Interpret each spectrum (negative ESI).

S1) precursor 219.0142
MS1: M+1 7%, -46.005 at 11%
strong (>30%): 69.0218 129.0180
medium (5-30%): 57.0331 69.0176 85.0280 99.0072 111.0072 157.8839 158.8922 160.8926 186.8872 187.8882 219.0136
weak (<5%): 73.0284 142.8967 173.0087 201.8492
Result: Reads as inorganic or metal-containing ion. A better scan would help confirm this. RT 2.9 min. Collision energy 21.5.

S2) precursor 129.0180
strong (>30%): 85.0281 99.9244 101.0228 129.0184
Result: Reads as inorganic or metal-containing ion. A better scan would help confirm this. The spectrum may be mixed. RT 2.9 min. Collision energy 21.5.

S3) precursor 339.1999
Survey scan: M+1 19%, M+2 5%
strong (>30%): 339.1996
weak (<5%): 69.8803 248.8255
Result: Best ion formula, uncertain: C19H31O3S-. A better scan would help confirm this. RT 2.9 min. Collision energy 21.5.

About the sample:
Organism: Solanum lycopersicum
Mass spectrometer: Thermo Q Exactive Plus Orbitrap
Material: roots
Treatment: hypoxia (48 h waterlogging)
Strain: Moneymaker
Extract: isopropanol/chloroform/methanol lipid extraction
Method: C30 reversed phase, negative mode
Dataset: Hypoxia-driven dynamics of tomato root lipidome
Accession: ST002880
